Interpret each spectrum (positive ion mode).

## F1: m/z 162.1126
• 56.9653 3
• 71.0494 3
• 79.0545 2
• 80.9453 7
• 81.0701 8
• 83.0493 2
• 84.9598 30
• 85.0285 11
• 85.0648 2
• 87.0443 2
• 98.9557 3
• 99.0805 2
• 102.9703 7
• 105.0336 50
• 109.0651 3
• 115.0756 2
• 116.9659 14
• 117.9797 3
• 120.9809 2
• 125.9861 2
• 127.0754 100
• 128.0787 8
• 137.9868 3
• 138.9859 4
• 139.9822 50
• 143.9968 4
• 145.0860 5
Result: Ion C7H16NO3+, likely [M+NH4]+ of C7H12O3; structure open. Much of the strong signal is not assigned to this ion. RT = 40 s

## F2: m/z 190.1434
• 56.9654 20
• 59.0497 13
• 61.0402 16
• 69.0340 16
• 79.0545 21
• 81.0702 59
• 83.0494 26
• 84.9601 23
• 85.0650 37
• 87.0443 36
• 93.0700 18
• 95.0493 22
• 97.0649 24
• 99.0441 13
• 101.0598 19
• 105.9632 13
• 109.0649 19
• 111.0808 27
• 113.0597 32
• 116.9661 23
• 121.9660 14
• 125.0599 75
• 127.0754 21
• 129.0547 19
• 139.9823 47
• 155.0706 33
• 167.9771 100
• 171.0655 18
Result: Ion C9H20NO3+, likely [M+NH4]+ of C9H16O3; structure open. RT = 36 s

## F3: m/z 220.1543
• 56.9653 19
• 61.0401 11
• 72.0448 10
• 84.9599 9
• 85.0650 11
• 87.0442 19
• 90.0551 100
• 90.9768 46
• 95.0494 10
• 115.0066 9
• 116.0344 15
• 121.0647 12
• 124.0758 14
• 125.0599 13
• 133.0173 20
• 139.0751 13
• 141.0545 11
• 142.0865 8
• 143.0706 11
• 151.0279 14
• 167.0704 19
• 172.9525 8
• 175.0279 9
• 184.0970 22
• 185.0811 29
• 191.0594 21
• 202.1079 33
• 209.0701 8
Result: The ion is C10H22NO4+. A better scan would help confirm this. RT = 36 s

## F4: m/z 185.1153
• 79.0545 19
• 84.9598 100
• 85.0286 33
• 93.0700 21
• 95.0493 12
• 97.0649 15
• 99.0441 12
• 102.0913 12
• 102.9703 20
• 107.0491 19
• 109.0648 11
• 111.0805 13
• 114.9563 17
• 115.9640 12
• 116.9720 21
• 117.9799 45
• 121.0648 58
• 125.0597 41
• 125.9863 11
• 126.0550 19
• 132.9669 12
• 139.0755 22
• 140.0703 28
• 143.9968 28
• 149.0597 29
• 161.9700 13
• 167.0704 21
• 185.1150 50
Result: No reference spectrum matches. No confident formula. By mass alone: 93.0700 C7H9+. RT = 41 s

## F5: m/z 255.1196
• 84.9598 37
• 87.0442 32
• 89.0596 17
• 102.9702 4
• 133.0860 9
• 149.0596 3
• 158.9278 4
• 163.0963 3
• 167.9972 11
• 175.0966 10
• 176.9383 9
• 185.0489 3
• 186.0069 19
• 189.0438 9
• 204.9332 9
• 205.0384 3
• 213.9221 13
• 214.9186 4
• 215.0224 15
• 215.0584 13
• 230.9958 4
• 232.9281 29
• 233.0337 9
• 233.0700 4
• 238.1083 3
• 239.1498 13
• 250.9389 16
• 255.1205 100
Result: Best ion formula, uncertain: C11H20NaO5+. A better scan would help confirm this. RT = 41 s

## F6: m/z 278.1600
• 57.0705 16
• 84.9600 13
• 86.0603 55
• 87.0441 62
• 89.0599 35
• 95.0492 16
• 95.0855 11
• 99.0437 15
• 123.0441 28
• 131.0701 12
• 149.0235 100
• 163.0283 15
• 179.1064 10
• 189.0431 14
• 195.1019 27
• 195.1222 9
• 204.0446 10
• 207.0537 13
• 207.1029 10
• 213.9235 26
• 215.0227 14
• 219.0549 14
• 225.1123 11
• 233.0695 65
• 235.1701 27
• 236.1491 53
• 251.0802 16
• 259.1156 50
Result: Best ion formula, uncertain: C12H24NO6+. A better scan would help confirm this. Confidence 0.89. RT = 40 s.
Assigned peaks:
57.0705 = C4H9+
87.0441 = C4H7O2+
89.0599 = C4H9O2+
95.0492 = C6H7O+
95.0855 = C7H11+
99.0437 = C5H7O2+
123.0441 = C7H7O2+
131.0701 = C6H11O3+
149.0235 = C8H5O3+
179.1064 = C11H15O2+ loss of CH9NO4
195.1019 = C11H15O3+ loss of CH9NO3
195.1222 = C8H19O5+ loss of C4H5NO
207.1029 = C12H15O3+ loss of H9NO3
225.1123 = C12H17O4+ loss of 2 H2O + NH3
236.1491 = C10H22NO5+ loss of C2H2O

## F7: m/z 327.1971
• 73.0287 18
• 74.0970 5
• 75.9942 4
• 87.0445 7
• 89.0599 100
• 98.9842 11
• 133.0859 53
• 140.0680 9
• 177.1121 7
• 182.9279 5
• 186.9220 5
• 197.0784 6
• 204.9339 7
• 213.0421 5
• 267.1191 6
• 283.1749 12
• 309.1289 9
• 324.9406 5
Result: Best ion formula, uncertain: C21H27O3+. The call may need more than this one scan. Confidence 0.74. RT = 37 s.
Assigned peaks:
73.0287 = C3H5O2+
87.0445 = C4H7O2+

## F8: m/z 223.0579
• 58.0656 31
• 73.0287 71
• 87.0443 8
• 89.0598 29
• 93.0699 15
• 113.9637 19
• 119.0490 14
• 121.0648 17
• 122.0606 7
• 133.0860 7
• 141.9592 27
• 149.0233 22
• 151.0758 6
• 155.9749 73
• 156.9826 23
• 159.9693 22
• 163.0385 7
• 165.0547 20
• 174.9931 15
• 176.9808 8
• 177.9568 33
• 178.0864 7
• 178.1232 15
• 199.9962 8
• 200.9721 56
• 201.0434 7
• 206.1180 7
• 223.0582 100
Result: The ion is C9H12NaO5+. Another ion of the same compound would help confirm this. RT = 37 s

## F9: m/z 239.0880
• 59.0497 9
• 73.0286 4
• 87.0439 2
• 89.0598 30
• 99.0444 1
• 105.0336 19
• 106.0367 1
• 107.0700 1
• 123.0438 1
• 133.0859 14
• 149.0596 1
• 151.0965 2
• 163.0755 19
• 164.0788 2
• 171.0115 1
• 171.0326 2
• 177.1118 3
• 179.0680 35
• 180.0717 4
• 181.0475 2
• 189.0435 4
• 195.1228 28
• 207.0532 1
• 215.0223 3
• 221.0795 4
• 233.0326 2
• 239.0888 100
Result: Best ion formula, uncertain: C10H16NaO5+. A better scan would help confirm this. Confidence 0.61. RT = 42 s.
Assigned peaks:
59.0497 = C3H7O+
73.0286 = C3H5O2+
87.0439 = C4H7O2+
89.0598 = C4H9O2+
105.0336 = C7H5O+
133.0859 = C6H13O3+
151.0965 = C6H15O4+ loss of C4HNaO
163.0755 = C10H11O2+ loss of H5NaO3
179.0680 = C8H12NaO3+ loss of C2H4O2
181.0475 = C7H10NaO4+ loss of C3H6O
221.0795 = C10H14NaO4+ loss of H2O
239.0888 = C10H16NaO5+ precursor

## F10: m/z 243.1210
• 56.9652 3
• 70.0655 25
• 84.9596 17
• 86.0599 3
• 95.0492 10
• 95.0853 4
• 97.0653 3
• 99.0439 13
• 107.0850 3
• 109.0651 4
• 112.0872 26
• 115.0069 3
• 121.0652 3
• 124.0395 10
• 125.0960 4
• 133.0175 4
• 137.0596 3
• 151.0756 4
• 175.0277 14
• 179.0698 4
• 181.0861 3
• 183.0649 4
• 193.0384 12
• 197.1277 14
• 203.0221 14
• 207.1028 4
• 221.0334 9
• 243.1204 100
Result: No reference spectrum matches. No confident formula. By mass alone: 107.0850 C8H11+, 95.0853 C7H11+, 86.0599 C4H8NO+, 70.0655 C4H8N+. RT = 39 s

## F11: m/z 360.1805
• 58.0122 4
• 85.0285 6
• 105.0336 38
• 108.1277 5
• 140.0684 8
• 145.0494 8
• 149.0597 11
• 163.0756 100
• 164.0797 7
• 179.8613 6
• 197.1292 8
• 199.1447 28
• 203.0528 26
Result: The ion is C20H26NO5+. A better scan would help confirm this. Confidence 0.95. RT = 35 s.
Assigned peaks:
85.0285 = C4H5O2+
105.0336 = C7H5O+
145.0494 = C6H9O4+
149.0597 = C9H9O2+
163.0756 = C10H11O2+

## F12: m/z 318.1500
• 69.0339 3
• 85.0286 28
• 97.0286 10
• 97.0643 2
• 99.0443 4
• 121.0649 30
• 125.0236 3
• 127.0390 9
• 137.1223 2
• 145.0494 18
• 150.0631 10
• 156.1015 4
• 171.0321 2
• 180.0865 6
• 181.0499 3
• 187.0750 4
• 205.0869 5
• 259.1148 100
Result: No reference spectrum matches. Candidate ion formulas, none certain: C18H21FNO3+, score 0.42. By mass alone: 85.0286 C4H5O2+. RT = 39 s

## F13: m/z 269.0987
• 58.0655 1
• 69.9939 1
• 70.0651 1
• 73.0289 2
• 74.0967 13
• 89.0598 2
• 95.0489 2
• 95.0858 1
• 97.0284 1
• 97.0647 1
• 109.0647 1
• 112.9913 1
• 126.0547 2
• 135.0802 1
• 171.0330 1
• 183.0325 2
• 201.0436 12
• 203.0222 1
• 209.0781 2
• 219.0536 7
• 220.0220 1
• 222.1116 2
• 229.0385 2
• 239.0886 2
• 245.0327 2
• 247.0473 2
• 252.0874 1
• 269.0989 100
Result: Best ion formula, uncertain: C11H18NaO6+. A better scan would help confirm this. RT = 38 s

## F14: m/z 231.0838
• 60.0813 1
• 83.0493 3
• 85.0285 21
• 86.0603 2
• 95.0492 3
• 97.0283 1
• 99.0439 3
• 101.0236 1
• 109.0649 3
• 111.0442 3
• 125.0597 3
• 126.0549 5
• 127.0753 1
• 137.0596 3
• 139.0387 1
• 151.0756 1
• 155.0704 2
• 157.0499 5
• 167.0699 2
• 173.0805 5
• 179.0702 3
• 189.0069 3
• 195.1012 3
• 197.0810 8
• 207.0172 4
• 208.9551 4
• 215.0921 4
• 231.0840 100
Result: Ion C8H16NaO6+, likely [M+Na]+ of C8H16O6; structure open. A better scan would help confirm this. Confidence 0.90. RT = 38 s.
Assigned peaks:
83.0493 = C5H7O+
85.0285 = C4H5O2+
95.0492 = C6H7O+
97.0283 = C5H5O2+
99.0439 = C5H7O2+
101.0236 = C4H5O3+
109.0649 = C7H9O+
111.0442 = C6H7O2+
125.0597 = C7H9O2+
127.0753 = C7H11O2+
137.0596 = C8H9O2+ loss of H7NaO4
139.0387 = C7H7O3+ loss of CH9NaO3
155.0704 = C8H11O3+ loss of H5NaO3
157.0499 = C7H9O4+ loss of CH7NaO2
173.0805 = C8H13O4+ loss of H3NaO2
231.0840 = C8H16NaO6+ precursor

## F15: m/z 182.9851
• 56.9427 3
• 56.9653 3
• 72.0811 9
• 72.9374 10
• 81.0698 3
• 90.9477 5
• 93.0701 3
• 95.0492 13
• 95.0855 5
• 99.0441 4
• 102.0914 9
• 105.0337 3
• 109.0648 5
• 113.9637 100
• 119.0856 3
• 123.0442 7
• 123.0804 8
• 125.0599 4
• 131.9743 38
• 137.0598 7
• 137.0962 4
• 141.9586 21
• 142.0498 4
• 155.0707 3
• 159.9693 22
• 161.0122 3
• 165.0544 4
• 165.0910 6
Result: Probably not a sample metabolite as such: iron adduct ion, FeC5H7N2O2+. A better scan would help confirm this. Confidence 0.92. RT = 38 s

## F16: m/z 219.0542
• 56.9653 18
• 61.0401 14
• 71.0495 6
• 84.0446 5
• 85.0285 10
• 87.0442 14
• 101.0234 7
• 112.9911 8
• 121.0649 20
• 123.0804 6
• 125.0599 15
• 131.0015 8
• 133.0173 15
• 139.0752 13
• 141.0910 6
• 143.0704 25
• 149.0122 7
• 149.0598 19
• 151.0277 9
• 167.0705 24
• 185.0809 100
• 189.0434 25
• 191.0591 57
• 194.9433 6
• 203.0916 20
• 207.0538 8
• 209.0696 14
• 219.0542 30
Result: Probably not a sample metabolite as such: calcium adduct ion, CaC7H15O5+. A better scan would help confirm this. Confidence 0.95. RT = 42 s

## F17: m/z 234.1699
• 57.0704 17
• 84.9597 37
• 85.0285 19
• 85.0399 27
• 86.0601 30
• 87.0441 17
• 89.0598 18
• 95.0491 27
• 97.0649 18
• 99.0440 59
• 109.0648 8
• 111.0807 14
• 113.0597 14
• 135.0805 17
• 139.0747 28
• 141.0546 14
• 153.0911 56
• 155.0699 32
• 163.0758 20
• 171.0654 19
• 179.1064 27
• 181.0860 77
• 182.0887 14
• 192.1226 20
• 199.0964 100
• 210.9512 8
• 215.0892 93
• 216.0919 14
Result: Best ion formula, uncertain: C11H24NO4+. A better scan would help confirm this. RT = 39 s

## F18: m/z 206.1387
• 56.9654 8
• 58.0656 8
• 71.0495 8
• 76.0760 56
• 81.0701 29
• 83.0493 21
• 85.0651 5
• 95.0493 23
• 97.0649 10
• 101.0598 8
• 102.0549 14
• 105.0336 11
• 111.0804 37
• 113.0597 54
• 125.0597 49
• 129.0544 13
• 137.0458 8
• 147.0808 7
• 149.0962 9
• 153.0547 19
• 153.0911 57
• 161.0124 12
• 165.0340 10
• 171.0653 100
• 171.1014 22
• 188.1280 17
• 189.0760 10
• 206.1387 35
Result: Best ion formula, uncertain: C9H20NO4+. Confidence 0.81. RT = 38 s.
Assigned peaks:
71.0495 = C4H7O+
81.0701 = C6H9+
83.0493 = C5H7O+
85.0651 = C5H9O+
95.0493 = C6H7O+
97.0649 = C6H9O+
101.0598 = C5H9O2+
105.0336 = C7H5O+
111.0804 = C7H11O+ loss of C2H9NO3
113.0597 = C6H9O2+ loss of C3H11NO2
125.0597 = C7H9O2+ loss of C2H11NO2
129.0544 = C6H9O3+ loss of C3H11NO
153.0911 = C9H13O2+ loss of 2 H2O + NH3
171.1014 = C9H15O3+ loss of H2O + NH3
188.1280 = C9H18NO3+ loss of H2O
206.1387 = C9H20NO4+ precursor

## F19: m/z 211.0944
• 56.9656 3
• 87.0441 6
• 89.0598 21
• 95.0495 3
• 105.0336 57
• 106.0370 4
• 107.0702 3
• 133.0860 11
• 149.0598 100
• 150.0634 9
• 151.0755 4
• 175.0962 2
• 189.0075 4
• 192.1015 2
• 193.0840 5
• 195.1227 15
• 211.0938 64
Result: The ion is C9H16NaO4+. Another ion of the same compound would help confirm this. RT = 41 s

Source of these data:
Organism: Homo sapiens
Acquired on: Q Exactive
Extract: ethanol-water (9:1)
Method: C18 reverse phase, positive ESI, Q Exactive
Material: oral cavity swab
Time: day 8
